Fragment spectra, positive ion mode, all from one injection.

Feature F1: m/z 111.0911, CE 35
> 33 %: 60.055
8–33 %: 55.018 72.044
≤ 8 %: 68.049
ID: Best ion formula, uncertain: C6H11N2+. Possibly formed in the source. Some main peaks are unassigned, so the spectrum may be mixed. RT = 6.8 min

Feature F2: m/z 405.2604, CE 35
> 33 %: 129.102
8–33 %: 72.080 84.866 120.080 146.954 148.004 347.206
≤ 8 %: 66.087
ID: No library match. No confident formula. RT = 6.8 min

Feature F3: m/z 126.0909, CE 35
> 33 %: 53.038 [C4H5+ loss of C3H7NO] 55.054 [C4H7+ loss of C3H5NO] 56.049 [C3H6N+ loss of C4H6O] 67.054 [C5H7+ loss of C2H5NO] 71.012 80.049 [C5H6N+ loss of C2H6O] 81.033 [C5H5O+ loss of C2H7N] 81.069 [C6H9+ loss of CH3NO] 84.044 [C4H6NO+ loss of C3H6] 84.080 [C5H10N+ loss of C2H2O] 84.959 108.044
8–33 %: 54.034 [C3H4N+ loss of C4H8O] 70.065 [C4H8N+ loss of C3H4O]
ID: Ion C7H12NO+, likely [M+H]+ of C7H11NO; structure open. Confidence 0.75. The spectrum may be mixed. RT = 6.9 min

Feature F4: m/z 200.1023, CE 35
> 33 %: 86.060 [C4H8NO+]
8–33 %: 57.070 [C4H9+] 68.049 [C4H6N+] 70.065 [C4H8N+] 71.085 [C5H11+] 74.096 [C4H12N+] 200.102 [precursor]
≤ 8 %: 56.948 61.917 69.997 73.947
ID: Ion C8H14N3O3+, likely [M+H]+ of C8H13N3O3; structure open. Confidence 0.82. The spectrum may be mixed. RT = 6.9 min

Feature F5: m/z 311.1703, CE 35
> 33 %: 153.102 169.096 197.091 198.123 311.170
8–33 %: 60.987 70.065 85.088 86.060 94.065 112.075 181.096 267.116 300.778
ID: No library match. Candidate ion formulas, none certain: C14H23N4O4+ (score 0.83, explains 76%). If right, neutral C14H22N4O4, [M+H]+. If C14H23N4O4+: peaks explained: 198.123 C9H16N3O2+, 197.091 C9H13N2O3+, 181.096 C9H13N2O2+, 169.096 C8H13N2O2+, 153.102 C8H13N2O+, 112.075 C6H10NO+, 94.065 C6H8N+, 86.060 C4H8NO+, 70.065 C4H8N+. RT = 7.0 min

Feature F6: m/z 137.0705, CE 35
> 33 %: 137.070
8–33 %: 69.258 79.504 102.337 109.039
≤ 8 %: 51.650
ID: Composition C7H9N2O+; not identified further. A better scan would help confirm this. RT = 7.1 min

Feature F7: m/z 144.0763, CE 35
> 33 %: 74.060 [C3H8NO+ loss of C2H2N2O] 114.066 [C4H8N3O+ loss of CH2O] 144.076 [precursor]
8–33 %: 55.018 [C3H3O+ loss of C2H7N3O] 56.049 [C3H6N+ loss of C2H4N2O2] 60.026 65.930 68.058 70.939 84.044 [C4H6NO+ loss of CH4N2O] 98.096 102.054 [C4H8NO2+ loss of CH2N2] 116.081 [C4H10N3O+ loss of CO] 126.032
ID: Ion C5H10N3O2+, likely [M+H]+ of C5H9N3O2; structure open. Confidence 0.85. The spectrum may be mixed. RT = 7.1 min

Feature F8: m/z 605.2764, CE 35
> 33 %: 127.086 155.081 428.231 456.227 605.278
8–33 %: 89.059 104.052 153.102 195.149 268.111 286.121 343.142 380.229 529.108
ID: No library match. No confident formula. RT = 7.2 min

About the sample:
Organism or sample type: Homo sapiens
MS platform: Obitrap ID-X Tribrid
Study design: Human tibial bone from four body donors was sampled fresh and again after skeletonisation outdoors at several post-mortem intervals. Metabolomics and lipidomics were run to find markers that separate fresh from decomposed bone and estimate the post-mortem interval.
Sample metadata: clinical group: deceased body donor; method: HILIC, positive ESI, metabolomics; decomposition stage: Skeletonised; material: tibial bone; time: 834 days post-mortem
Dataset: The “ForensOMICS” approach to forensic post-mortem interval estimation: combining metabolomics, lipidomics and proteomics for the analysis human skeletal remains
